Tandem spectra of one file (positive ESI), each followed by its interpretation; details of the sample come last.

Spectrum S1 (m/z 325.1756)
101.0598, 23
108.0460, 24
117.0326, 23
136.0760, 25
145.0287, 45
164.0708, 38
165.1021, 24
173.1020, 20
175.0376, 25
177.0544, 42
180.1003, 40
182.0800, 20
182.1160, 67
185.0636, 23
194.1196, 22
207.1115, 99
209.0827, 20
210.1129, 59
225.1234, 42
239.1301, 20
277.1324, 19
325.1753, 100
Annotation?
Best ion formula, uncertain: C16H25N2O5+. A better scan would help confirm this. Eluted at 2.3 min.
Annotated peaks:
101.0598: C5H9O2+
117.0326: C8H5O+
136.0760: C8H10NO+ loss of C8H15NO4
145.0287: C9H5O2+ loss of C7H20N2O3
164.0708: C9H10NO2+ loss of C7H15NO3
165.1021: C9H13N2O+ loss of C7H12O4
177.0544: C10H9O3+ loss of C6H16N2O2
182.0800: C9H12NO3+ loss of C7H13NO2
207.1115: C11H15N2O2+ loss of C5H10O3
209.0827: C14H11NO+•
210.1129: C11H16NO3+ loss of C5H9NO2
225.1234: C11H17N2O3+ loss of C5H8O2
277.1324: C15H19NO4+•
325.1753: C16H25N2O5+ precursor

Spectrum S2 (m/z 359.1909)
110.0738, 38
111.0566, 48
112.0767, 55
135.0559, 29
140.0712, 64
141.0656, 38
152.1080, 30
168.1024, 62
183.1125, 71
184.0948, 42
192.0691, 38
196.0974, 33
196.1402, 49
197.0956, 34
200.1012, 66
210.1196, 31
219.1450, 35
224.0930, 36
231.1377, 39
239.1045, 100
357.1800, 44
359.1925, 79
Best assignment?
By mass alone: 152.1080 C9H14NO+, 141.0656 C6H9N2O2+, 112.0767 C6H10NO+, 111.0566 C5H7N2O+. Eluted at 1.9 min.

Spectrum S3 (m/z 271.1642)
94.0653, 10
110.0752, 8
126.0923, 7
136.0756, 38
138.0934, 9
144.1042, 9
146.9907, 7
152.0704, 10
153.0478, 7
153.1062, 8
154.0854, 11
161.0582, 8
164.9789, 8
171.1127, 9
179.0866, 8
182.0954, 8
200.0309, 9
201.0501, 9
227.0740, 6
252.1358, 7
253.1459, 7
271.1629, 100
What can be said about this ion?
By mass alone: 126.0923 C7H12NO+, 94.0653 C6H8N+. Tentative formulas, best first: C13H23N2O4+ 0.13. Eluted at 2.2 min.

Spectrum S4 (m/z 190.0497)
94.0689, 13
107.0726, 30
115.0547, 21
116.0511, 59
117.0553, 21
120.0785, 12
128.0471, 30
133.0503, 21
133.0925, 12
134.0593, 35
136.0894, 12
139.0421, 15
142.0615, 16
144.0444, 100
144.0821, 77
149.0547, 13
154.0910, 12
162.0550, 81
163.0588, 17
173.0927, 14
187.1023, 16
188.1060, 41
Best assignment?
Likely formula C10H7NO3 ([M+H]+, ion C10H8NO3+). Some main peaks are unassigned, so the spectrum may be mixed. Eluted at 1.7 min.

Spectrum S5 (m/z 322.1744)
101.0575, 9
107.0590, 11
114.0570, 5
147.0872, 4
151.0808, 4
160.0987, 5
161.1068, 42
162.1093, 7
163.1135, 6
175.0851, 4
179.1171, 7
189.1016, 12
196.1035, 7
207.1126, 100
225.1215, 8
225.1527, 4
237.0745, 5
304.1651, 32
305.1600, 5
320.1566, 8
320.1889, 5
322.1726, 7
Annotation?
Best ion formula, uncertain: C16H24N3O4+. A better scan would help confirm this. Eluted at 1.9 min.
Annotated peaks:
161.1068: C10H13N2+ loss of C6H11NO4
179.1171: C10H15N2O+ loss of C6H9NO3
189.1016: C11H13N2O+ loss of C5H11NO3
207.1126: C11H15N2O2+ loss of C5H9NO2
304.1651: C16H22N3O3+ loss of H2O
322.1726: C16H24N3O4+ precursor

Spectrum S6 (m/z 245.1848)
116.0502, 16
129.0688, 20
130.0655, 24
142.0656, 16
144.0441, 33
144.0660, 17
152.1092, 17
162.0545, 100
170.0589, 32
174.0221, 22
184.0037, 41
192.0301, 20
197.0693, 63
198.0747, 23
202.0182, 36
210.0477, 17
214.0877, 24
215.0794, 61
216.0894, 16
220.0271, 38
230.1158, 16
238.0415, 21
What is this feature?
By mass alone: 144.0660 C6H10NO3+. Eluted at 1.8 min.

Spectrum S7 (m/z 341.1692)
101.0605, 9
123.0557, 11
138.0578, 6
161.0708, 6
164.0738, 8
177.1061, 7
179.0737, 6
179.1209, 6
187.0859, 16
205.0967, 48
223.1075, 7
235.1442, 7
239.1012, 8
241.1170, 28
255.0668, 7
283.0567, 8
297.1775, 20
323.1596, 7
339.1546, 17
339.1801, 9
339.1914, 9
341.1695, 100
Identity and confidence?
Likely formula C16H24N2O6 ([M+H]+, ion C16H25N2O6+). Eluted at 2.4 min.
Annotated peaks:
101.0605: C5H9O2+
123.0557: C6H7N2O+
161.0708: C9H9N2O+ loss of C7H16O5
179.0737: C13H9N+•
187.0859: C11H11N2O+ loss of C5H14O5
205.0967: C11H13N2O2+ loss of C5H12O4
223.1075: C11H15N2O3+ loss of C5H10O3
235.1442: C13H19N2O2+ loss of C3H6O4
239.1012: C11H15N2O4+ loss of C5H10O2
241.1170: C11H17N2O4+ loss of C5H8O2
323.1596: C16H23N2O5+ loss of H2O
341.1695: C16H25N2O6+ precursor

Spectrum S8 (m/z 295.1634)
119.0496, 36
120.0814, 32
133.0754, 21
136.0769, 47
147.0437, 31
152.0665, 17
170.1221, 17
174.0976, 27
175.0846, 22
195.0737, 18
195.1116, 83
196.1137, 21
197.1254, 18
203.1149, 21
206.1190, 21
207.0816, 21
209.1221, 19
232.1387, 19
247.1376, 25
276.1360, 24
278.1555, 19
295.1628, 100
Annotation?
Best ion formula, uncertain: C15H23N2O4+. A better scan would help confirm this. Eluted at 2.5 min.

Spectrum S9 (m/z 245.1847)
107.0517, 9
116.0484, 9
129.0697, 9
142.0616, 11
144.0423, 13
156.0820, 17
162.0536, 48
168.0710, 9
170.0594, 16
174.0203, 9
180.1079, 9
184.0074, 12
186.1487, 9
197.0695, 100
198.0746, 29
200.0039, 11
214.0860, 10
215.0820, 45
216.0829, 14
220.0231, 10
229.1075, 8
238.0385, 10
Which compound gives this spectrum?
Unknown. Eluted at 1.7 min.

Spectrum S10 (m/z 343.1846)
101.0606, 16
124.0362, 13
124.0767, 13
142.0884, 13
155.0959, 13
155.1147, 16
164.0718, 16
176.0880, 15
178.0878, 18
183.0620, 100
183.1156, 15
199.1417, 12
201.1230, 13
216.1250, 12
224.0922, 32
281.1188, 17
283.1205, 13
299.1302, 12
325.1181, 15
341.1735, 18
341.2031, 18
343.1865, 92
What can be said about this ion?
By mass alone: 124.0767 C7H10NO+, 101.0606 C5H9O2+. Tentative formulas, best first: C16H27N2O6+ 0.10. Eluted at 2.0 min.

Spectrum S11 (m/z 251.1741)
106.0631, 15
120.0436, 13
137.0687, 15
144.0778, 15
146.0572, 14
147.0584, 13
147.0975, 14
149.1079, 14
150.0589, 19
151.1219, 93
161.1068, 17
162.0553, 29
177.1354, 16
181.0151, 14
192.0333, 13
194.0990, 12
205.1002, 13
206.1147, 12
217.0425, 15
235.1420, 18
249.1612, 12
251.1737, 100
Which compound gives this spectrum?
Best ion formula, uncertain: C14H23N2O2+. A better scan would help confirm this. Eluted at 1.9 min.

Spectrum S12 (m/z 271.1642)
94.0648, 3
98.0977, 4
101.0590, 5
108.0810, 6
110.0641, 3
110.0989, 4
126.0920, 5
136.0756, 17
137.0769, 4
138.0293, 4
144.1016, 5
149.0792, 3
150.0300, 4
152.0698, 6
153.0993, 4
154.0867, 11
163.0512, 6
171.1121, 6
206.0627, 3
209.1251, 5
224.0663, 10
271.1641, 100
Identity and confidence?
Best ion formula, uncertain: C13H23N2O4+. Eluted at 2.4 min.
Annotated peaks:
94.0648: C6H8N+ loss of C7H15NO4
98.0977: C6H12N+ loss of C7H11NO4
101.0590: C5H9O2+ loss of C8H14N2O2
108.0810: C7H10N+ loss of C6H13NO4
126.0920: C7H12NO+ loss of C6H11NO3
136.0756: C8H10NO+ loss of C5H13NO3
144.1016: C7H14NO2+ loss of C6H9NO2
152.0698: C8H10NO2+ loss of C5H13NO2
154.0867: C8H12NO2+ loss of C5H11NO2
171.1121: C8H15N2O2+ loss of C5H8O2
271.1641: C13H23N2O4+ precursor

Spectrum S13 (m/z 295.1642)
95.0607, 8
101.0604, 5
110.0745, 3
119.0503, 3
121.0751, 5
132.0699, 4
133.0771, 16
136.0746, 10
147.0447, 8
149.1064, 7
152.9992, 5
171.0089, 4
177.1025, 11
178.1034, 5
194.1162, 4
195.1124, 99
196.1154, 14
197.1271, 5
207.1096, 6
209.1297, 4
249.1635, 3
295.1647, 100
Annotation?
Likely formula C15H22N2O4 ([M+H]+, ion C15H23N2O4+). Eluted at 2.0 min.
Annotated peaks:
95.0607: C5H7N2+
101.0604: C5H9O2+ loss of C10H14N2O2
121.0751: C7H9N2+ loss of C8H14O4
133.0771: C8H9N2+ loss of C7H14O4
136.0746: C8H10NO+ loss of C7H13NO3
147.0447: C9H7O2+ loss of C6H16N2O2
149.1064: C9H13N2+ loss of C6H10O4
177.1025: C10H13N2O+ loss of C5H10O3
194.1162: C11H16NO2+ loss of C4H7NO2
195.1124: C10H15N2O2+ loss of C5H8O2
197.1271: C10H17N2O2+ loss of C5H6O2
295.1647: C15H23N2O4+ precursor

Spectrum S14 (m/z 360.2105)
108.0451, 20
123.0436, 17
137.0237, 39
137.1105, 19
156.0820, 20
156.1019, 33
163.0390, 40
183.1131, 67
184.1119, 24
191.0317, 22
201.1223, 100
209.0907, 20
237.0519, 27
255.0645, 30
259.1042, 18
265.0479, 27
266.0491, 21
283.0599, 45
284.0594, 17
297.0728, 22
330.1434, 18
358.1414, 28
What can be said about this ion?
By mass alone: 156.0820 C11H10N+, 108.0451 C6H6NO+. Eluted at 2.5 min.

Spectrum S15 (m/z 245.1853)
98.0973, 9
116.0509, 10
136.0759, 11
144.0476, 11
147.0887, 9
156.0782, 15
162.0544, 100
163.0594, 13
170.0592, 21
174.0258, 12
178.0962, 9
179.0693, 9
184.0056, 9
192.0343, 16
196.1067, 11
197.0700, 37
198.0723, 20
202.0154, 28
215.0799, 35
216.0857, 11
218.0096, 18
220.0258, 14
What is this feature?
By mass alone: 98.0973 C6H12N+. Eluted at 1.8 min.

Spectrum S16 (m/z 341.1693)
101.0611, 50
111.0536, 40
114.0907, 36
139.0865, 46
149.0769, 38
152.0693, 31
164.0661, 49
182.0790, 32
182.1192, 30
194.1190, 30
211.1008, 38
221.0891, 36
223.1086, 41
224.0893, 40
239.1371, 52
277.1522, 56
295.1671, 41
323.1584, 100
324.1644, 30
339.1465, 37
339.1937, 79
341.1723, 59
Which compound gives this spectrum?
The ion is C16H25N2O6+. A better scan would help confirm this. Eluted at 2.3 min.

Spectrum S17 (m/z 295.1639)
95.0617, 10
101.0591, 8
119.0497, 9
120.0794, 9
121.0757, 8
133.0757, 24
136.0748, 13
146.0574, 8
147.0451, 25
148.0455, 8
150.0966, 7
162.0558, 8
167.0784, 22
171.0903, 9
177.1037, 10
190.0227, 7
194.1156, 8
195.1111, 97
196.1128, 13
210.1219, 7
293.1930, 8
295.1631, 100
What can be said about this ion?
Likely formula C15H22N2O4 ([M+H]+, ion C15H23N2O4+). Eluted at 1.8 min.

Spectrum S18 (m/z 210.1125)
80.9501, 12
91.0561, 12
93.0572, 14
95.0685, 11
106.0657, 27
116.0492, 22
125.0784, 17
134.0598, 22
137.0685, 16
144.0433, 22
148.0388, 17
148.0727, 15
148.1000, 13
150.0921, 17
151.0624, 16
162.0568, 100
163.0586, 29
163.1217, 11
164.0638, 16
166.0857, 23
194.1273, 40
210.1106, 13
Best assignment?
Likely formula C11H15NO3 ([M+H]+, ion C11H16NO3+). Some main peaks are unassigned, so the spectrum may be mixed. Eluted at 2.2 min.

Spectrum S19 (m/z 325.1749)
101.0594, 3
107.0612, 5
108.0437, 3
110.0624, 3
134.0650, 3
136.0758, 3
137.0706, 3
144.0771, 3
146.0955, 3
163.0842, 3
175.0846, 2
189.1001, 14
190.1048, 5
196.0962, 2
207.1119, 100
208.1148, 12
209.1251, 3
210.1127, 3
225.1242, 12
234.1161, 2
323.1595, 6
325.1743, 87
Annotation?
Best ion formula, uncertain: C16H25N2O5+. A better scan would help confirm this. Eluted at 1.7 min.
Annotated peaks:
107.0612: C6H7N2+
207.1119: C11H15N2O2+ loss of C5H10O3
225.1242: C11H17N2O3+ loss of C5H8O2
325.1743: C16H25N2O5+ precursor

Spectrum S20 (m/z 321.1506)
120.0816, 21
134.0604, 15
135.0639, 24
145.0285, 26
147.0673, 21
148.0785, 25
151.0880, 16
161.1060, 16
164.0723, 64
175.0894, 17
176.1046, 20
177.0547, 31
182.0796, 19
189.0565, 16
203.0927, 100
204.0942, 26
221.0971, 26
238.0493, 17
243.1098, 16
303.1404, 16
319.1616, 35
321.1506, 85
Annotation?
Neutral losses: H2O to 303.1404. By mass alone: 120.0816 C8H10N+. Possible markers: 120.0816 (phenylalanine immonium). Eluted at 2.4 min.

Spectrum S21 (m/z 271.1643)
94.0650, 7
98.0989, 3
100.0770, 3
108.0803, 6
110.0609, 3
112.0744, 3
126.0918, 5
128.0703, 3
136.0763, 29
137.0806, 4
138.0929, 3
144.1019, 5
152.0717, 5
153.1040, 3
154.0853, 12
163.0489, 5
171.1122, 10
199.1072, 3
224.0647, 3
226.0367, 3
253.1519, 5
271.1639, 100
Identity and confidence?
Best ion formula, uncertain: C13H23N2O4+. Eluted at 2.4 min.
Annotated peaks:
94.0650: C6H8N+ loss of C7H15NO4
100.0770: C5H10NO+ loss of C8H13NO3
108.0803: C7H10N+ loss of C6H13NO4
110.0609: C6H8NO+ loss of C7H15NO3
126.0918: C7H12NO+ loss of C6H11NO3
128.0703: C6H10NO2+ loss of C7H13NO2
136.0763: C8H10NO+ loss of C5H13NO3
144.1019: C7H14NO2+ loss of C6H9NO2
152.0717: C8H10NO2+ loss of C5H13NO2
154.0853: C8H12NO2+ loss of C5H11NO2
171.1122: C8H15N2O2+ loss of C5H8O2
199.1072: C9H15N2O3+ loss of C4H8O
271.1639: C13H23N2O4+ precursor

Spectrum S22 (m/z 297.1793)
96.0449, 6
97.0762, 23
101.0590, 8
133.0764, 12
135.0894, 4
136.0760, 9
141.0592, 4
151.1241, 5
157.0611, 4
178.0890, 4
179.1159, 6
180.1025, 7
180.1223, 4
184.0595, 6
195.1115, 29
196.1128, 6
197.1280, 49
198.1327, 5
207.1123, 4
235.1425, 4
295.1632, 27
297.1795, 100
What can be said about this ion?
Best ion formula, uncertain: C15H25N2O4+. Eluted at 2.3 min.
Annotated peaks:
96.0449: C5H6NO+
97.0762: C5H9N2+
101.0590: C5H9O2+ loss of C10H16N2O2
133.0764: C8H9N2+ loss of C7H16O4
136.0760: C8H10NO+ loss of C7H15NO3
151.1241: C9H15N2+ loss of C6H10O4
157.0611: C6H9N2O3+ loss of C9H16O
180.1025: C10H14NO2+ loss of C5H11NO2
180.1223: C7H18NO4+ loss of C8H7N
184.0595: C8H10NO4+ loss of C7H15N
195.1115: C10H15N2O2+ loss of C5H10O2
197.1280: C10H17N2O2+ loss of C5H8O2
207.1123: C11H15N2O2+ loss of C4H10O2
235.1425: C13H19N2O2+ loss of C2H6O2
297.1795: C15H25N2O4+ precursor

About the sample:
Organism or sample type: Homo sapiens
Instrument: maXis
Study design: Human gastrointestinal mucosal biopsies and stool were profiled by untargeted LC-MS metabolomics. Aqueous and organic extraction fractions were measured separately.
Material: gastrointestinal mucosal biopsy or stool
Method: aqueous extract, maXis
Data set: Human dataset
Tags: Human, Gastrointestinal tract
